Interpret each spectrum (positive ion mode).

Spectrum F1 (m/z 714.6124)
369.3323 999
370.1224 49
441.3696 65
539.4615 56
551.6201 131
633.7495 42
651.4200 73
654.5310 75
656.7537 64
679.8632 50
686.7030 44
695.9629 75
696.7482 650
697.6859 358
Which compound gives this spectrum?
Tentative composition C49H80NO2+. A better scan would help confirm this. tR 70.9 min.

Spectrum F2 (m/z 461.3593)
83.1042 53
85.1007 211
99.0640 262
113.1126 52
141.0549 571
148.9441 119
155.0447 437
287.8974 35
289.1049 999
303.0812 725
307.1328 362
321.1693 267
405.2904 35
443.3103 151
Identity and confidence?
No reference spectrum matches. No confident formula. Fragments with one fitting formula: 155.0447 C6H7N2O3+, 141.0549 C7H9O3+, 85.1007 C6H13+. tR 71.0 min.

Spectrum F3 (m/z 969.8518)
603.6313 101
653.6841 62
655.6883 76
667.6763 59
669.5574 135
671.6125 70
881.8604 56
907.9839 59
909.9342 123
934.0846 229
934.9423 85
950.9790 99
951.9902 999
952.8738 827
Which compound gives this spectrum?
Tentative composition C61H113N2O6+. Another ion of the same compound would help confirm this. Much of the strong signal is not assigned to this ion. tR 70.9 min.

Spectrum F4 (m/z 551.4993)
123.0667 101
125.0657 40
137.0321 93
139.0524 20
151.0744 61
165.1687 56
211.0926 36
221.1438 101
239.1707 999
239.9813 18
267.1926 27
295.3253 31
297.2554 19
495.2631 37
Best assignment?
Composition C35H67O4+; not identified further. A better scan would help confirm this. tR 70.6 min.

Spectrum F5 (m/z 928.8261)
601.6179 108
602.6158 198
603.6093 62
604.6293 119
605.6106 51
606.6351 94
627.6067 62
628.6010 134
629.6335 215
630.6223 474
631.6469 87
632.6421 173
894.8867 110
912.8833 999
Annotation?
Tentative composition C59H110NO6+. tR 70.9 min.

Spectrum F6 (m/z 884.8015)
287.2638 28
537.6299 202
563.6231 605
585.6295 71 C42H81+
599.5219 69
600.6113 58
601.6256 105 C42H81O+
602.6985 29
611.5803 130
625.6039 75
626.7078 33
627.5975 83
865.9890 31
867.8042 999 C57H105NO4+•
What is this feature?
Tentative composition C57H106NO5+. Confidence 0.76. tR 71.1 min.

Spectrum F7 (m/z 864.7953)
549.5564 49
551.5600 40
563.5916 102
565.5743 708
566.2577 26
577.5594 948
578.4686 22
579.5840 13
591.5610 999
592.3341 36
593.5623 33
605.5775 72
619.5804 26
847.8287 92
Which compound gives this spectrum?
Composition C54H106NO6+; not identified further. A better scan would help confirm this. tR 70.9 min.

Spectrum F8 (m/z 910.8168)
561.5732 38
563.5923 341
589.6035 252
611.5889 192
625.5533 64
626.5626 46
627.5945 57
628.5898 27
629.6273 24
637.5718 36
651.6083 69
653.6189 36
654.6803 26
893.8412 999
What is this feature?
Tentative composition C59H108NO5+. A better scan would help confirm this. tR 71.1 min.

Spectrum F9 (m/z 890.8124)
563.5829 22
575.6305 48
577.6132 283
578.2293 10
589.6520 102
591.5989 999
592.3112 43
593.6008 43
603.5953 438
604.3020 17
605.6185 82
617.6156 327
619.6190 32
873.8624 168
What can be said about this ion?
Tentative composition C56H108NO6+. A better scan would help confirm this. tR 71.0 min.

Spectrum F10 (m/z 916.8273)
589.6071 34
591.7115 12
601.6255 119 C42H81O+
603.6073 541 C41H79O2+
604.5116 10
615.6484 48
617.6085 999
618.5046 20
619.5839 109
629.5786 24
631.6146 27
643.6212 14
881.8307 23
899.8511 267
Identity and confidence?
Composition C58H110NO6+; not identified further. Class: Glycerolipids. A better scan would help confirm this. Confidence 0.93. tR 71.1 min.

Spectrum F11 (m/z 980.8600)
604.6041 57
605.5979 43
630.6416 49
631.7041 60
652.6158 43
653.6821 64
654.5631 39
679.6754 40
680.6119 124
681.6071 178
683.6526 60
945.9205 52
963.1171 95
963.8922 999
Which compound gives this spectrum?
Tentative composition C63H114NO6+. Much of the strong signal is not assigned to this ion. tR 70.5 min.

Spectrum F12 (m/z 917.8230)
589.7954 28
590.5962 43
601.6377 80 C41H81N2+
602.6066 142
603.6444 282 C42H83O+
604.6268 523
617.6650 503 C42H85N2+
618.6423 999
619.6261 90
620.6642 102
630.6162 33
632.6808 33
882.9438 37
900.9185 414
Annotation?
Tentative composition C57H109N2O6+. Another ion of the same compound would help confirm this. Confidence 0.78. tR 70.9 min.

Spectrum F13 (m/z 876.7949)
575.6359 141
577.5880 999 C39H77O2+
578.3296 40
579.5952 81
603.5919 659
604.3009 26
605.5927 50
859.8777 127
What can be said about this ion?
Composition C55H106NO6+; not identified further. Class: Glycerolipids. A better scan would help confirm this. Confidence 0.98. tR 70.8 min.

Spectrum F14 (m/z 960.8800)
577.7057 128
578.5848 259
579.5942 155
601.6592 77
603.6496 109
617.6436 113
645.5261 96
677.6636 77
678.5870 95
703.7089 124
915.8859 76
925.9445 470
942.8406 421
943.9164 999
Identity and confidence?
Tentative composition C61H116NO6+. What was isolated is the M+2 isotope of that ion. tR 70.7 min.

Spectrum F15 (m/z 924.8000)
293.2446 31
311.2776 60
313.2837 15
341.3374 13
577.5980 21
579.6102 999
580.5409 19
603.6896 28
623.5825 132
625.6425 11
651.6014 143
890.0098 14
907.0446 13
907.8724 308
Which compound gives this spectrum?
Tentative composition C59H106NO6+. tR 70.4 min.

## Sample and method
Sample origin: Mus musculus
MS platform: LTQ Orbitrap Velos
Preparation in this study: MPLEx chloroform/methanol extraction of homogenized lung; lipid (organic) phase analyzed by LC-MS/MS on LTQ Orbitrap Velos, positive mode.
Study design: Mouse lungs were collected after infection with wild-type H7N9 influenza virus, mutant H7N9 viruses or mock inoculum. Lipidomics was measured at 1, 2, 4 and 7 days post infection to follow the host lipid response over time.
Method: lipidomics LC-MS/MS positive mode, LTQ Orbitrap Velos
Material: lung
Time: 1 days
Title: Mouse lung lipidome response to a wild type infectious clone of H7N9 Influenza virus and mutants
